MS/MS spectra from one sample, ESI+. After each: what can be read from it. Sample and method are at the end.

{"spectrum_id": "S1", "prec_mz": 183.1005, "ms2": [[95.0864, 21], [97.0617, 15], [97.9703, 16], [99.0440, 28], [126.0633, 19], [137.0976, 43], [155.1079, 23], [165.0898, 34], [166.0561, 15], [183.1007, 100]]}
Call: Ion formula probably C10H15O3+. Eluted at 1.9 min.

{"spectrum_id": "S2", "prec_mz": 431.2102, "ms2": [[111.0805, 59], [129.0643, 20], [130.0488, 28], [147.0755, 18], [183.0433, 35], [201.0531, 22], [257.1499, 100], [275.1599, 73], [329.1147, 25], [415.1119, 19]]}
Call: Not annotated. Eluted at 2.0 min.

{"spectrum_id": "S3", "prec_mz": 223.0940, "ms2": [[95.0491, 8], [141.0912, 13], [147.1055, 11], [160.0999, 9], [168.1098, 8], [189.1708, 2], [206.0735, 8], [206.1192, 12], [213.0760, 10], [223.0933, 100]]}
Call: Ion formula C10H16NaO4+; adduct and structure open. A better scan would help confirm this. Eluted at 2.0 min.

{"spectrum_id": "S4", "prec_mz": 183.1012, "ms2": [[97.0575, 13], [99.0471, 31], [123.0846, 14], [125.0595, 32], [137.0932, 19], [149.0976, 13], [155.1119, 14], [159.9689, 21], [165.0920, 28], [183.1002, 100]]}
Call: Ion C10H15O3+, likely [M+H]+ of C10H14O3; structure open. Eluted at 2.0 min.

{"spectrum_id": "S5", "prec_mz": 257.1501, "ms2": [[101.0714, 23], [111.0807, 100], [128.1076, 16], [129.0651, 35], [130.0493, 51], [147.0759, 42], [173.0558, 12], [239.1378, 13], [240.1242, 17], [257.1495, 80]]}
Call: Ion C12H21N2O4+, likely [M+H]+ of C12H20N2O4; structure open. Estimated probability 0.71. Eluted at 2.0 min.
Assigned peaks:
101.0714 C4H9N2O+
111.0807 C7H11O+
128.1076 C7H14NO+
129.0651 C5H9N2O2+
130.0493 C5H8NO3+
147.0759 C5H11N2O3+
173.0558 C6H9N2O4+
239.1378 C12H19N2O3+
240.1242 C12H18NO4+
257.1495 C12H21N2O4+ precursor
Candidates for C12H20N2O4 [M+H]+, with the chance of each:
N(2)-[(2E)-3-methylhex-2-enoyl]-glutamine, CCCC(C)=CC(=O)NC(CCC(N)=O)C(=O)O (0.17)
5-amino-2-(hept-2-enoylamino)-5-oxopentanoic acid, CCCCC=CC(=O)NC(CCC(N)=O)C(=O)O (in silico) (0.06)
not listed (0.77)

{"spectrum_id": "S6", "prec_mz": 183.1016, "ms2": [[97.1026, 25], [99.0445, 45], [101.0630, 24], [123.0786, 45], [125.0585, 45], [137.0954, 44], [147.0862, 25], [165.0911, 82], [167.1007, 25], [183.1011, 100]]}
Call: Ion C10H15O3+, likely [M+H]+ of C10H14O3; structure open. Estimated probability 0.74. Eluted at 2.0 min.
Assigned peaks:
97.1026 C7H13+
99.0445 C5H7O2+
123.0786 C8H11O+
125.0585 C7H9O2+
137.0954 C9H13O+
165.0911 C10H13O2+
183.1011 C10H15O3+ precursor
Candidates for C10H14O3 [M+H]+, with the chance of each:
Salinilactone A, CCCCC(=O)C12CC1COC2=O (0.07)
5-(2-oxopropyl)-5-propan-2-ylfuran-2-one, CC(=O)CC1(C(C)C)C=CC(=O)O1 (0.05)
UNII-14V1A0283O, CC(=O)CCC1=CC(=O)OC1(C)C (0.04)
not listed (0.84)

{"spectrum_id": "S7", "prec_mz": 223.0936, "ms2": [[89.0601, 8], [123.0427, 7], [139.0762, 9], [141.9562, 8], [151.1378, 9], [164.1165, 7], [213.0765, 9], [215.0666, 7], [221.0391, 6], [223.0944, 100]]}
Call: Ion formula probably C10H16NaO4+. A better scan would help confirm this. Eluted at 2.0 min.

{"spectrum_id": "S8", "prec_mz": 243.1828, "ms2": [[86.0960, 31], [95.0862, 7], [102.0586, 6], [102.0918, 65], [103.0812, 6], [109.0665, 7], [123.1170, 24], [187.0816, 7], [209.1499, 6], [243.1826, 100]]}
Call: Fragments with one fitting formula: 95.0862 C7H11+, 86.0960 C5H12N+. Often a marker: 86.0960 (leucine or isoleucine immonium); isomers are possible. Eluted at 2.0 min.

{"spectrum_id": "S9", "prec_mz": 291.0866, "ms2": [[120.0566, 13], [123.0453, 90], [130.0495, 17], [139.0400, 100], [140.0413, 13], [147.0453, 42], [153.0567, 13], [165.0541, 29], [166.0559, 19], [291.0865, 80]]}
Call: Tentatively epicatechin, Oc1cc(O)c2c(c1)OC(c1ccc(O)c(O)c1)C(O)C2 (C15H14O6, [M+H]+). Estimated probability 0.58. Eluted at 2.0 min.
Assigned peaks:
123.0453 C7H7O2+
139.0400 C7H7O3+
147.0453 C9H7O2+
165.0541 C9H9O3+
291.0865 C15H15O6+ precursor
Candidates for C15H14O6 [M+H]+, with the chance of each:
epicatechin, Oc1cc(O)c2c(c1)OC(c1ccc(O)c(O)c1)C(O)C2 (0.58)
2-(2,3-dihydroxyphenyl)-3,4-dihydro-2H-chromene-3,5,7-triol, Oc1cc(O)c2c(c1)OC(c1cccc(O)c1O)C(O)C2 (0.04)
not listed (0.38)

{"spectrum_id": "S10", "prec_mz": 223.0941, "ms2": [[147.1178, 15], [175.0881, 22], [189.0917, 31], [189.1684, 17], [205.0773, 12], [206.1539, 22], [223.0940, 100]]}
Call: Ion formula probably C10H16NaO4+. A better scan would help confirm this. Some main peaks are unassigned, so the spectrum may be mixed. Eluted at 2.0 min.

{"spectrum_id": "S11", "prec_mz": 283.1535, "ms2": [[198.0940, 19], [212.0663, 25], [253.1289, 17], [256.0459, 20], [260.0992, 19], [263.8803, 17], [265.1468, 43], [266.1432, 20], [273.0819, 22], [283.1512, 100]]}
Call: Ion formula probably C15H23O5+. A better scan would help confirm this. Some main peaks are unassigned, so the spectrum may be mixed. Eluted at 2.1 min.

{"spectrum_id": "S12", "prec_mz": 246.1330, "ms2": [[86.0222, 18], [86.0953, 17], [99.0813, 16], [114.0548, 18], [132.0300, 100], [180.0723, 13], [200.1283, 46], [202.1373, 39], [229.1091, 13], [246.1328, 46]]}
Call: Ion formula probably C11H20NO5+. Estimated probability 0.73. Eluted at 2.1 min.
Assigned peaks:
86.0222 C3H4NO2+
86.0953 C5H12N+
99.0813 C6H11O+
114.0548 C5H8NO2+
132.0300 C4H6NO4+
200.1283 C10H18NO3+
229.1091 C11H17O5+
246.1328 C11H20NO5+ precursor

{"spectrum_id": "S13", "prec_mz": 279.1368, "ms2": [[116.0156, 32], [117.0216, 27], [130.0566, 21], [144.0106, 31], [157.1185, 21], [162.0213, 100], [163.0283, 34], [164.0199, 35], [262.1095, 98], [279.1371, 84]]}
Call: Ion formula probably C11H23N2O4S+. Estimated probability 0.58. Eluted at 2.1 min.
Assigned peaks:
116.0156 C4H6NOS+
144.0106 C5H6NO2S+
162.0213 C5H8NO3S+
262.1095 C11H20NO4S+
279.1371 C11H23N2O4S+ precursor
Candidates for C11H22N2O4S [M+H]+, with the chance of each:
CC(C)C(CCO)SCC(N)C(=O)NCC(=O)O (in silico) (0.08)
CCCC(CCO)SCC(N)C(=O)NCC(=O)O (in silico) (0.05)
CCC(C)(CCO)SCC(N)C(=O)NCC(=O)O (0.04)
not listed (0.83)

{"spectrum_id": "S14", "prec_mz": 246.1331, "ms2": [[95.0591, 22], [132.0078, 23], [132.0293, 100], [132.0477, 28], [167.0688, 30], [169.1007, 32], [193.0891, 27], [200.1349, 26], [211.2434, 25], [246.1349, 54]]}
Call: Ion formula probably C11H20NO5+. A better scan would help confirm this. Some main peaks are unassigned, so the spectrum may be mixed. Eluted at 2.1 min.

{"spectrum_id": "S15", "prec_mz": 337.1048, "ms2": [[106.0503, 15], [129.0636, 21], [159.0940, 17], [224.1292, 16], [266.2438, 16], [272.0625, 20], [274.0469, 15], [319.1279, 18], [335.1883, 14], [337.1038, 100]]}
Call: Ion formula probably C18H18NaO5+. Another ion of the same compound would help confirm this. Some main peaks are unassigned, so the spectrum may be mixed. Eluted at 2.1 min.

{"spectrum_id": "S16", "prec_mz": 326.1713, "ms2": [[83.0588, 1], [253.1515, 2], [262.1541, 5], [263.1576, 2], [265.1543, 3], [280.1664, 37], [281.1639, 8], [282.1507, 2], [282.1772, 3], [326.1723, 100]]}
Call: Ion C15H24N3O5+, likely [M+H]+ of C15H23N3O5; structure open. Estimated probability 0.76. Eluted at 2.1 min.
Assigned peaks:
262.1541 C14H20N3O2+
265.1543 C14H21N2O3+
280.1664 C14H22N3O3+
326.1723 C15H24N3O5+ precursor
Candidates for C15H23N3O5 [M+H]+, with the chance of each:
O=C(O)CCCCCCCC(=O)NC(Cc1cnc[nH]1)C(=O)O (in silico) (0.20)
not listed (0.80)

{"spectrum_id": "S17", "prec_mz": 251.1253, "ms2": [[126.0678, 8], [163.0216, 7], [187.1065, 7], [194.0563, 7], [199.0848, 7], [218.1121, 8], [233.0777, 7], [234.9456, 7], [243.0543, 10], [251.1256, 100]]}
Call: Ion formula probably C12H20NaO4+. A better scan would help confirm this. Eluted at 2.2 min.

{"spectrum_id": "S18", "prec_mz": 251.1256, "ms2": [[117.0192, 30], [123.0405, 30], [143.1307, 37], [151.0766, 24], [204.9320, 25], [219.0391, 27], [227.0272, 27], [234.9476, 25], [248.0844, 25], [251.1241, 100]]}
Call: Ion formula probably C12H20NaO4+. A better scan would help confirm this. Eluted at 2.2 min.

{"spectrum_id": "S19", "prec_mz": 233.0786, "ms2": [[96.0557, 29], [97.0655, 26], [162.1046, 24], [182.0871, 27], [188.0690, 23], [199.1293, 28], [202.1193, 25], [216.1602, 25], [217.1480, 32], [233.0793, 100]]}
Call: Ion formula probably C11H14NaO4+. Another ion of the same compound would help confirm this. Eluted at 2.3 min.

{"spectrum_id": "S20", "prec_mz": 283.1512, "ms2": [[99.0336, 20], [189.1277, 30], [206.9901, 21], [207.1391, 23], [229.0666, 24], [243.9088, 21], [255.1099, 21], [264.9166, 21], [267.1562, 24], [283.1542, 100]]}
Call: Ion formula probably C15H23O5+. A better scan would help confirm this. Eluted at 2.4 min.

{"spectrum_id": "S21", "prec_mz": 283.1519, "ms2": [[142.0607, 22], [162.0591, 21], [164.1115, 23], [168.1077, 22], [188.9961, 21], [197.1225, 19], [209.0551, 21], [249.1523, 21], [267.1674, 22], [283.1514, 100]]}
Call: Ion formula probably C15H23O5+. A better scan would help confirm this. Some main peaks are unassigned, so the spectrum may be mixed. Eluted at 2.4 min.

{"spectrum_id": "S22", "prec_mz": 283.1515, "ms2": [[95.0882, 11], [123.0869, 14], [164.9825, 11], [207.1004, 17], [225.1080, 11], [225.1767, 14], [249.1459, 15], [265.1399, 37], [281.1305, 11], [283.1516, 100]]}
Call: Ion formula probably C15H23O5+. A better scan would help confirm this. Eluted at 2.5 min.

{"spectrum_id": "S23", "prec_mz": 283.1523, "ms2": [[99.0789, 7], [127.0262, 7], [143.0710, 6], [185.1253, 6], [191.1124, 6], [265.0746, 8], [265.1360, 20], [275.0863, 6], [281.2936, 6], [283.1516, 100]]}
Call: Ion formula probably C15H23O5+. A better scan would help confirm this. Eluted at 2.5 min.

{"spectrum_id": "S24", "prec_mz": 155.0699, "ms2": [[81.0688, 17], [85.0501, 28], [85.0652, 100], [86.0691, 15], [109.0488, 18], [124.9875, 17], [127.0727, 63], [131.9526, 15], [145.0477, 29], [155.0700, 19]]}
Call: Ion formula C8H11O3+; adduct and structure open. A better scan would help confirm this. Eluted at 2.5 min.

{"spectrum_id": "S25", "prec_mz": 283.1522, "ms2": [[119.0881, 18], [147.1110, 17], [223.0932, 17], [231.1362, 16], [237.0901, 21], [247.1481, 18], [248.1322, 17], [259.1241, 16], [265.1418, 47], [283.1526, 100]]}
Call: Ion formula probably C15H23O5+. A better scan would help confirm this. Some main peaks are unassigned, so the spectrum may be mixed. Eluted at 2.5 min.

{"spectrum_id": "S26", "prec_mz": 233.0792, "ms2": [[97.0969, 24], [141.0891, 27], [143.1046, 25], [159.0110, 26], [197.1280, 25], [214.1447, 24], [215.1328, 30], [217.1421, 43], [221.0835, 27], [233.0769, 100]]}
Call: Ion formula probably C11H14NaO4+. Another ion of the same compound would help confirm this. Some main peaks are unassigned, so the spectrum may be mixed. Eluted at 2.6 min.

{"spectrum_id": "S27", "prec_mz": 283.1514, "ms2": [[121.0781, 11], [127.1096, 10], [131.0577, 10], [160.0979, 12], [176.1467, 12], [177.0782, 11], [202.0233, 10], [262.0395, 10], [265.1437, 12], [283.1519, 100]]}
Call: Ion formula probably C15H23O5+. A better scan would help confirm this. Eluted at 2.6 min.

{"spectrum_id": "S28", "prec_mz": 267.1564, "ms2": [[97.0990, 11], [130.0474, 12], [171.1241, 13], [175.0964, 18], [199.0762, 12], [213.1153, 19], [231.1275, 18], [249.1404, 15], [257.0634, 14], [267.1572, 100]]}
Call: Ion formula probably C15H23O4+. A better scan would help confirm this. Eluted at 2.6 min.

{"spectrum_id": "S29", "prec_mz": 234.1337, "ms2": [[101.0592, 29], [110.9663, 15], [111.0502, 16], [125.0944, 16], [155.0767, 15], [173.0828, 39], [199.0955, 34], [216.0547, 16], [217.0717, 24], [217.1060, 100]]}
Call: Tentatively Lactone G (AA-DEG), O=C1CCCCC(=O)OCCOCCO1 (C10H16O5, [M+NH4]+). A better scan would help confirm this. Estimated probability 0.60. Eluted at 2.8 min.
Assigned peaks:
101.0592 C5H9O2+
125.0944 C8H13O+
173.0828 C8H13O4+
199.0955 C10H15O4+
217.1060 C10H17O5+
Candidates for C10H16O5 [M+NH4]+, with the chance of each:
Lactone G (AA-DEG), O=C1CCCCC(=O)OCCOCCO1 (0.60)
6-(2-ethenoxyethoxy)-6-oxohexanoic acid, C=COCCOC(=O)CCCCC(=O)O (0.03)
not listed (0.37)

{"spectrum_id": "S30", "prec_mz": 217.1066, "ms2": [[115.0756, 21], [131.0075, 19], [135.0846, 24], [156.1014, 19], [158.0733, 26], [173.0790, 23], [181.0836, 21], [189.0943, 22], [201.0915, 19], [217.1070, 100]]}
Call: Ion formula probably C9H14N4NaO+. A better scan would help confirm this. Eluted at 2.8 min.

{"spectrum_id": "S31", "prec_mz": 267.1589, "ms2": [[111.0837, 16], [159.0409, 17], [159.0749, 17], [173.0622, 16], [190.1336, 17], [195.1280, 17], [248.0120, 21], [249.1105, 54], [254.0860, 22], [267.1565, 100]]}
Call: Ion formula probably C15H23O4+. A better scan would help confirm this. Some main peaks are unassigned, so the spectrum may be mixed. Eluted at 2.8 min.

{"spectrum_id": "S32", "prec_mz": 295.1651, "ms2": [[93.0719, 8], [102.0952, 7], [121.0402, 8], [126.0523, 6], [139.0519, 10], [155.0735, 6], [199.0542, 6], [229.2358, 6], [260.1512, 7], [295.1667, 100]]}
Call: Ion formula C15H23N2O4+; adduct and structure open. A better scan would help confirm this. Eluted at 2.9 min.

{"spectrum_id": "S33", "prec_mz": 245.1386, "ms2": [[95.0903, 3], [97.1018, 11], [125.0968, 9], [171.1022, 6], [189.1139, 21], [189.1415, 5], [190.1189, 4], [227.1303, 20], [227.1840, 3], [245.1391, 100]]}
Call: Ion formula probably C12H21O5+. A better scan would help confirm this. Eluted at 2.9 min.

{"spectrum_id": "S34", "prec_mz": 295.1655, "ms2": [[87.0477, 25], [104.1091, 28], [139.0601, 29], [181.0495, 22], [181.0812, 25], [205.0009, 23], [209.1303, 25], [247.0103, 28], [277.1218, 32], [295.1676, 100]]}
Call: Ion formula C15H23N2O4+; adduct and structure open. A better scan would help confirm this. Some main peaks are unassigned, so the spectrum may be mixed. Eluted at 2.9 min.

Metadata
Organism or sample type: Homo sapiens
MS platform: maXis
Time: Week 8
Clinical group: healthy
Method: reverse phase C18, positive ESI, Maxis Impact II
Material: skin swab, armpit
Title: Lululemon clothes study
